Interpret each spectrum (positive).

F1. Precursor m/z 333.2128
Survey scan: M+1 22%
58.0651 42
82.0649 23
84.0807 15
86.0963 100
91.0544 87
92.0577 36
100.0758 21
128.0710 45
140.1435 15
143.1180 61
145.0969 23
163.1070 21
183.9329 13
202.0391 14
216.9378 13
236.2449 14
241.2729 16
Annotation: Best ion formula, uncertain: C14H29N4O5+. Confidence 0.53. Elutes at 12.0 min. CE 50.
Assigned peaks: 58.0651: C3H8N+; 82.0649: C5H8N+; 84.0807: C5H10N+; 86.0963: C5H12N+; 91.0544: C7H7+; 100.0758: C5H10NO+; 128.0710: C6H10NO2+; 140.1435: C9H18N+ (C5H11N3O5 lost); 143.1180: C7H15N2O+ (C7H14N2O4 lost); 145.0969: C6H13N2O2+ (C8H16N2O3 lost); 163.1070: C6H15N2O3+ (C8H14N2O2 lost)

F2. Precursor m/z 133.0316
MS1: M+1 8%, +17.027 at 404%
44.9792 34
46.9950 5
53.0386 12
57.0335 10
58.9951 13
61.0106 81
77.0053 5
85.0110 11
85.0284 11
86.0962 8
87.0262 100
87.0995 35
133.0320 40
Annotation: C5H9O2S+; most likely C5H8O2S as [M+H]+. No structure assigned. Confidence 0.73. Elutes at 12.0 min. CE 50.
Assigned peaks: 44.9792: CHS+ (C4H8O2 lost); 46.9950: CH3S+ (C4H6O2 lost); 53.0386: C4H5+ (CH4O2S lost); 57.0335: C3H5O+ (C2H4OS lost); 58.9951: C2H3S+ (C3H6O2 lost); 61.0106: C2H5S+ (C3H4O2 lost); 77.0053: C2H5OS+ (C3H4O lost); 85.0110: C4H5S+ (CH4O2 lost); 85.0284: C4H5O2+ (CH4S lost); 87.0262: C4H7S+ (CH2O2 lost); 133.0320: C5H9O2S+ (precursor)
Structure candidates for C5H8O2S [M+H]+, most likely first: 3-methylsulfanyloxolan-2-one, CSC1CCOC1=O (0.19); other (0.81)

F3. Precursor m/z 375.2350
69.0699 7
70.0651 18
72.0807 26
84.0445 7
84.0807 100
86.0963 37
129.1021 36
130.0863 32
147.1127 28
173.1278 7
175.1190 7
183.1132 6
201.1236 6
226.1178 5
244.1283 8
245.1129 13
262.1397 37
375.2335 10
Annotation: C15H31N6O5+; most likely C15H30N6O5 as [M+H]+. No structure assigned. Confidence 0.89. The spectrum may be mixed. Elutes at 11.9 min. CE 50.
Assigned peaks: 69.0699: C5H9+; 70.0651: C4H8N+; 72.0807: C4H10N+; 84.0445: C4H6NO+; 84.0807: C5H10N+; 86.0963: C5H12N+; 129.1021: C6H13N2O+; 130.0863: C6H12NO2+; 147.1127: C6H15N2O2+; 173.1278: C8H17N2O2+; 175.1190: C6H15N4O2+; 183.1132: C9H15N2O2+ (C6H16N4O3 lost); 201.1236: C9H17N2O3+ (C6H14N4O2 lost); 226.1178: C10H16N3O3+ (C5H15N3O2 lost); 244.1283: C10H18N3O4+ (C5H13N3O lost); 245.1129: C10H17N2O5+ (C5H14N4 lost); 262.1397: C10H20N3O5+ (C5H11N3 lost); 375.2335: C15H31N6O5+ (precursor)

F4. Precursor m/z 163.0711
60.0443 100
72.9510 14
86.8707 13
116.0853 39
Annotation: C5H11N2O4+; most likely C5H10N2O4 as [M+H]+. No structure assigned. Confidence 0.72. Elutes at 12.0 min. CE 50.
Assigned peaks: 60.0443: C2H6NO+ (C3H5NO3 lost)
Structure candidates for C5H10N2O4 [M+H]+, most likely first: Glycyl-serine, NCC(=O)NC(CO)C(=O)O (0.08); Serylglycine, NC(CO)C(=O)NCC(=O)O (0.06); COC(=O)C(O)CNCN=O (in silico) (0.04); other (0.82)

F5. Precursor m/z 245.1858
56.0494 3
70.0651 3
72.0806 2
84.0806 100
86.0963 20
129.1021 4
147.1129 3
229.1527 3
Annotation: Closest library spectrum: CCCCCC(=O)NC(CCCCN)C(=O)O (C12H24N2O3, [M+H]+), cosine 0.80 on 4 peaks; too weak to name it. Fragments with one fitting formula: 86.0963 C5H12N+, 84.0806 C5H10N+. Possible markers: 86.0963 (leucine or isoleucine immonium), 84.0806 (lysine or pipecolate immonium). Elutes at 12.0 min. CE 50.

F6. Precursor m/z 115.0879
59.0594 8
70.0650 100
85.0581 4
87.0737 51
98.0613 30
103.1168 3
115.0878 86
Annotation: Losses from the precursor: NH3 to 98.0613. Fragments with one fitting formula: 70.0650 C4H8N+. Possible markers: 70.0650 (proline immonium). Elutes at 12.0 min. CE 50.

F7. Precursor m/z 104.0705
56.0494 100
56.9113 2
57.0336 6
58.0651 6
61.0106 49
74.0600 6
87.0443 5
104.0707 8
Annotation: C4H10NO2+; most likely C4H9NO2 as [M+H]+. No structure assigned. Confidence 0.86. Elutes at 11.9 min. CE 50.
Assigned peaks: 56.0494: C3H6N+ (CH4O2 lost); 57.0336: C3H5O+ (CH5NO lost); 58.0651: C3H8N+ (CH2O2 lost); 74.0600: C3H8NO+ (CH2O lost); 87.0443: C4H7O2+ (NH3 lost); 104.0707: C4H10NO2+ (precursor)
Structure candidates for C4H9NO2 [M+H]+, most likely first: (3-aminooxetan-3-yl)methanol, NC1(CO)COC1 (0.11); other (0.89)

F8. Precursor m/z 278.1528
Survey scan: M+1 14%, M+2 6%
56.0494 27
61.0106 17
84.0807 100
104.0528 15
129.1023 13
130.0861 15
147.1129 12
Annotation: Tentatively methionyllysine, CSCCC(N)C(=O)NC(CCCCN)C(=O)O or a related isomer (C11H23N3O3S, [M+H]+). Confidence 0.66. Elutes at 12.0 min. CE 50.
Assigned peaks: 56.0494: C3H6N+; 61.0106: C2H5S+; 84.0807: C5H10N+ (C6H14N2O3S lost); 104.0528: C4H10NS+ (C7H14N2O3 lost); 129.1023: C6H13N2O+ (C5H11NO2S lost); 130.0861: C6H12NO2+ (C5H12N2OS lost); 147.1129: C6H15N2O2+ (C5H9NOS lost)
Structure candidates for C11H23N3O3S [M+H]+, most likely first: methionyllysine, CSCCC(N)C(=O)NC(CCCCN)C(=O)O (0.66); other (0.34)

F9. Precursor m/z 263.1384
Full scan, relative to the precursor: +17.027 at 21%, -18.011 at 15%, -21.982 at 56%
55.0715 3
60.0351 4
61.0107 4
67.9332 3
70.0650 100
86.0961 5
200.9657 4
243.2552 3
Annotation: C14H19N2O3+; most likely C14H18N2O3 as [M+H]+. No structure assigned. This scan alone may not settle the call. Confidence 0.91. Elutes at 12.0 min. CE 50.
Assigned peaks: 70.0650: C4H8N+ (C10H11NO3 lost); 86.0961: C5H12N+ (C9H7NO3 lost)
Structure candidates for C14H18N2O3 [M+H]+, most likely first: Prolylyphenylalanine, O=C(O)C(Cc1ccccc1)NC(=O)C1CCCN1 (0.29); other (0.71)

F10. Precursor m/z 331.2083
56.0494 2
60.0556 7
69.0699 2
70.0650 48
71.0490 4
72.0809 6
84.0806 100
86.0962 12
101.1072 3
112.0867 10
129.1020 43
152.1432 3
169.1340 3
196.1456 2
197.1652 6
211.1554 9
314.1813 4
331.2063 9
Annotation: C13H27N6O4+; most likely C13H26N6O4 as [M+H]+. No structure assigned. Confidence 0.82. The spectrum may be mixed. Elutes at 12.0 min. CE 50.
Assigned peaks: 70.0650: C4H8N+; 72.0809: C4H10N+; 84.0806: C5H10N+; 86.0962: C5H12N+; 112.0867: C5H10N3+; 129.1020: C6H13N2O+; 197.1652: C11H21N2O+ (C2H6N4O3 lost); 211.1554: C10H19N4O+ (C3H8N2O3 lost); 314.1813: C13H24N5O4+ (NH3 lost); 331.2063: C13H27N6O4+ (precursor)
Structure candidates for C13H26N6O4 [M+H]+, most likely first: Arg-Val-Gly, CC(C)C(NC(=O)C(N)CCCN=C(N)N)C(=O)NCC(=O)O (0.10); other (0.90)

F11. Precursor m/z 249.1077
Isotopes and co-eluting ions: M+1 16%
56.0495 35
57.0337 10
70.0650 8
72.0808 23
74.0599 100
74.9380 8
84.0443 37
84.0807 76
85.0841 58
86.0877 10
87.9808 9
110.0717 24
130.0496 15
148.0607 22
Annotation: Tentatively Thr-Glu, CC(O)C(N)C(=O)NC(CCC(=O)O)C(=O)O or a related isomer (C9H16N2O6, [M+H]+). Class: Carboxylic acids and derivatives. Confidence 0.52. Elutes at 12.0 min. CE 50.
Assigned peaks: 56.0495: C3H6N+ (C6H11NO6 lost); 57.0337: C3H5O+ (C6H12N2O5 lost); 70.0650: C4H8N+ (C5H9NO6 lost); 72.0808: C4H10N+ (C5H7NO6 lost); 74.0599: C3H8NO+ (C6H9NO5 lost); 84.0443: C4H6NO+ (C5H11NO5 lost); 84.0807: C5H10N+ (C4H7NO6 lost); 130.0496: C5H8NO3+ (C4H9NO3 lost); 148.0607: C5H10NO4+ (C4H7NO2 lost)
Structure candidates for C9H16N2O6 [M+H]+, most likely first: Thr-Glu, CC(O)C(N)C(=O)NC(CCC(=O)O)C(=O)O (0.52); gamma-glutamylthreonine, CC(O)C(NC(=O)CCC(N)C(=O)O)C(=O)O (0.05); other (0.43)

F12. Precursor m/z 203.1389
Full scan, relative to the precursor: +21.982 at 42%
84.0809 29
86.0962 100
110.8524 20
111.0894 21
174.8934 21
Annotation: C9H19N2O3+; most likely C9H18N2O3 as [M+H]+. No structure assigned. Confidence 0.72. Elutes at 11.9 min. CE 50.
Assigned peaks: 84.0809: C5H10N+ (C4H9NO3 lost); 86.0962: C5H12N+ (C4H7NO3 lost)
Structure candidates for C9H18N2O3 [M+H]+, most likely first: Leu-ala, CC(C)CC(N)C(=O)NC(C)C(=O)O (0.15); Ala-Ile, CCC(C)C(NC(=O)C(C)N)C(=O)O (0.05); H-ile-ala-oh, CCC(C)C(N)C(=O)NC(C)C(=O)O (0.04); Ala-Leu, CC(C)CC(NC(=O)C(C)N)C(=O)O (0.04); other (0.72)

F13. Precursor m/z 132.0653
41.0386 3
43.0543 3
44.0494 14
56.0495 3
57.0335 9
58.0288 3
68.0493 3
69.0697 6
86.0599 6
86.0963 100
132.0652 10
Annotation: The ion is C5H10NO3+. Some main peaks are unassigned, so the spectrum may be mixed. The spectrum may be mixed. Elutes at 12.0 min. CE 50.

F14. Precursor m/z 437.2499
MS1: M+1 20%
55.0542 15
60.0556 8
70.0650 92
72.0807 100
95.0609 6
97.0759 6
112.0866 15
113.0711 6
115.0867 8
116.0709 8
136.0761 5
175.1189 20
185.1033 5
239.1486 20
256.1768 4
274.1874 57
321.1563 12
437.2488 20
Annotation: Tentatively Val-Arg-Tyr, CC(C)C(N)C(=O)NC(CCCN=C(N)N)C(=O)NC(Cc1ccc(O)cc1)C(=O)O or a related isomer (C20H32N6O5, [M+H]+). Confidence 0.52. Elutes at 12.0 min. CE 50.
Assigned peaks: 55.0542: C4H7+; 70.0650: C4H8N+; 72.0807: C4H10N+; 95.0609: C5H7N2+; 97.0759: C5H9N2+; 112.0866: C5H10N3+; 113.0711: C5H9N2O+; 115.0867: C5H11N2O+; 116.0709: C5H10NO2+; 136.0761: C8H10NO+; 175.1189: C6H15N4O2+; 185.1033: C7H13N4O2+; 256.1768: C11H22N5O2+ (C9H11NO3 lost); 274.1874: C11H24N5O3+ (C9H9NO2 lost); 321.1563: C15H21N4O4+ (C5H12N2O lost); 437.2488: C20H33N6O5+ (precursor)
Structure candidates for C20H32N6O5 [M+H]+, most likely first: Val-Arg-Tyr, CC(C)C(N)C(=O)NC(CCCN=C(N)N)C(=O)NC(Cc1ccc(O)cc1)C(=O)O (0.29); other (0.71)

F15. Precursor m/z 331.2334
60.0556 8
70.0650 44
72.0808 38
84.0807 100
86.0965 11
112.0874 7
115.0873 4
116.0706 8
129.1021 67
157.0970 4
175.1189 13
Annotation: Tentatively Lys-Leu-Ala, CC(C)CC(NC(=O)C(N)CCCCN)C(=O)NC(C)C(=O)O or a related isomer (C15H30N4O4, [M+H]+). Confidence 0.50. The spectrum may be mixed. Elutes at 11.9 min. CE 50.
Assigned peaks: 70.0650: C4H8N+; 72.0808: C4H10N+; 84.0807: C5H10N+; 86.0965: C5H12N+; 112.0874: C5H10N3+; 115.0873: C5H11N2O+; 116.0706: C5H10NO2+; 129.1021: C6H13N2O+; 157.0970: C7H13N2O2+ (C8H18N2O2 lost); 175.1189: C6H15N4O2+ (C9H16O2 lost)
Structure candidates for C15H30N4O4 [M+H]+, most likely first: Lys-Ile-Ala, CCC(C)C(NC(=O)C(N)CCCCN)C(=O)NC(C)C(=O)O (0.18); Lys-Leu-Ala, CC(C)CC(NC(=O)C(N)CCCCN)C(=O)NC(C)C(=O)O (0.04); other (0.78)

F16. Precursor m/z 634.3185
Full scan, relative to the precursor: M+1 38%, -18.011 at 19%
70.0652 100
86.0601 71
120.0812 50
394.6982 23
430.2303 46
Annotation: Best ion formula, uncertain: C29H44N7O9+. Confidence 0.58. Elutes at 11.9 min. CE 50.
Assigned peaks: 70.0652: C4H8N+; 86.0601: C4H8NO+; 120.0812: C8H10N+

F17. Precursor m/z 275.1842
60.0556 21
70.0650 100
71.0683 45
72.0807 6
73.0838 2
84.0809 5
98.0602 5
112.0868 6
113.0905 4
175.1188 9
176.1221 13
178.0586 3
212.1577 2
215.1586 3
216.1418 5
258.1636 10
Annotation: Fragments with one fitting formula: 112.0868 C5H10N3+, 84.0809 C5H10N+, 72.0807 C4H10N+, 70.0650 C4H8N+. Possible markers: 70.0650 (proline immonium). The spectrum may be mixed. Elutes at 12.0 min. CE 50.

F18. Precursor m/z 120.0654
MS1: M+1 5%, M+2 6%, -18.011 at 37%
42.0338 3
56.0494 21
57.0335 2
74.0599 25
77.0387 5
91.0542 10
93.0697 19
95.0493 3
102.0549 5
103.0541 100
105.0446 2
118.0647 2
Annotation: The ion is C4H10NO3+. Elutes at 11.9 min. CE 50.

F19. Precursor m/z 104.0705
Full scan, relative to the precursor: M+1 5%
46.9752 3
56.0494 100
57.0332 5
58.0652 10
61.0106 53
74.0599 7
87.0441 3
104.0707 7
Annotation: C4H10NO2+; most likely C4H9NO2 as [M+H]+. No structure assigned. Confidence 0.86. Elutes at 12.0 min. CE 50.
Assigned peaks: 56.0494: C3H6N+ (CH4O2 lost); 57.0332: C3H5O+ (CH5NO lost); 58.0652: C3H8N+ (CH2O2 lost); 74.0599: C3H8NO+ (CH2O lost); 104.0707: C4H10NO2+ (precursor)
Structure candidates for C4H9NO2 [M+H]+, most likely first: (3-aminooxetan-3-yl)methanol, NC1(CO)COC1 (0.11); other (0.89)

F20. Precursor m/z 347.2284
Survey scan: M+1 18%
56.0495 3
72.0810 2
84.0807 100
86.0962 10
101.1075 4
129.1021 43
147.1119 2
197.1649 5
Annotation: Tentatively Lys-Leu-Ser, CC(C)CC(NC(=O)C(N)CCCCN)C(=O)NC(CO)C(=O)O or a related isomer (C15H30N4O5, [M+H]+). Class: Polypeptides. Confidence 0.51. Elutes at 12.0 min. CE 50.
Assigned peaks: 84.0807: C5H10N+; 86.0962: C5H12N+; 129.1021: C6H13N2O+; 197.1649: C11H21N2O+ (C4H10N2O4 lost)
Structure candidates for C15H30N4O5 [M+H]+, most likely first: Lys-Leu-Ser, CC(C)CC(NC(=O)C(N)CCCCN)C(=O)NC(CO)C(=O)O (0.21); Lys-Ile-Ser, CCC(C)C(NC(=O)C(N)CCCCN)C(=O)NC(CO)C(=O)O (0.05); other (0.74)

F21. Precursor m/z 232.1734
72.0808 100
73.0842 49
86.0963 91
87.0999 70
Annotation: Tentatively ValylIsoleucine, CCC(C)C(NC(=O)C(N)C(C)C)C(=O)O or a related isomer (C11H22N2O3, [M+H]+). The selected precursor is its M+1 isotope peak. Confidence 0.51. Elutes at 11.9 min. CE 50.

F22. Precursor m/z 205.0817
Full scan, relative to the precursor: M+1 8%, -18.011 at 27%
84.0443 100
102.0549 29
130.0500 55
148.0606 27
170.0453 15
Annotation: Tentatively glycyl-glutamate, NCC(=O)NC(CCC(=O)O)C(=O)O or a related isomer (C7H12N2O5, [M+H]+). Confidence 0.69. Elutes at 12.0 min. CE 50.
Assigned peaks: 84.0443: C4H6NO+ (C3H7NO4 lost); 102.0549: C4H8NO2+ (C3H5NO3 lost); 130.0500: C5H8NO3+ (C2H5NO2 lost); 148.0606: C5H10NO4+ (C2H3NO lost); 170.0453: C7H8NO4+ (H2O + NH3 lost)
Structure candidates for C7H12N2O5 [M+H]+, most likely first: glycyl-glutamate, NCC(=O)NC(CCC(=O)O)C(=O)O (0.69); other (0.31)

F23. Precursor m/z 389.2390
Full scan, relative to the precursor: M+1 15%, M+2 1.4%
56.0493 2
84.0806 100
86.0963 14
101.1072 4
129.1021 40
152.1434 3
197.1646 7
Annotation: Tentatively Lys-Ile-Glu, CCC(C)C(NC(=O)C(N)CCCCN)C(=O)NC(CCC(=O)O)C(=O)O or a related isomer (C17H32N4O6, [M+H]+). Confidence 0.51. Elutes at 11.9 min. CE 50.
Assigned peaks: 84.0806: C5H10N+; 86.0963: C5H12N+; 101.1072: C5H13N2+; 129.1021: C6H13N2O+; 197.1646: C11H21N2O+ (C6H12N2O5 lost)
Structure candidates for C17H32N4O6 [M+H]+, most likely first: Lys-Ile-Glu, CCC(C)C(NC(=O)C(N)CCCCN)C(=O)NC(CCC(=O)O)C(=O)O (0.30); Lys-Leu-Glu, CC(C)CC(NC(=O)C(N)CCCCN)C(=O)NC(CCC(=O)O)C(=O)O (0.11); other (0.59)

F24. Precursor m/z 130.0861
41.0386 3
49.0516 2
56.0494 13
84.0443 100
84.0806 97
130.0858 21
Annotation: Tentatively Pipecolic acid, O=C(O)C1CCCCN1 (C6H11NO2, [M+H]+). Confidence 0.70. The spectrum may be mixed. Elutes at 11.9 min. CE 50.
Assigned peaks: 56.0494: C3H6N+ (C3H6O2 lost); 84.0443: C4H6NO+ (C2H6O lost); 84.0806: C5H10N+ (CH2O2 lost); 130.0858: C6H12NO2+ (precursor)
Structure candidates for C6H11NO2 [M+H]+, most likely first: Pipecolic acid, O=C(O)C1CCCCN1 (0.70); other (0.30)

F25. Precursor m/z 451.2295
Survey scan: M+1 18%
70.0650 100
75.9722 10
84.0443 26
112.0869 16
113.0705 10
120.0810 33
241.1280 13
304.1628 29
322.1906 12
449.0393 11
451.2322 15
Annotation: Tentatively Arg-Phe-Glu, NC(N)=NCCCC(N)C(=O)NC(Cc1ccccc1)C(=O)NC(CCC(=O)O)C(=O)O or a related isomer (C20H30N6O6, [M+H]+). Confidence 0.52. Elutes at 11.9 min. CE 50.
Assigned peaks: 70.0650: C4H8N+; 84.0443: C4H6NO+; 112.0869: C5H10N3+; 113.0705: C5H9N2O+; 120.0810: C8H10N+; 322.1906: C18H22N6+•; 451.2322: C20H31N6O6+ (precursor)

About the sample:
Species: Escherichia coli
Acquired on: Thermo Orbitrap Exploris 240
Strain: clinical isolate
Dose: 4x MIC
Time: 2 h
Material: culture supernatant
Project: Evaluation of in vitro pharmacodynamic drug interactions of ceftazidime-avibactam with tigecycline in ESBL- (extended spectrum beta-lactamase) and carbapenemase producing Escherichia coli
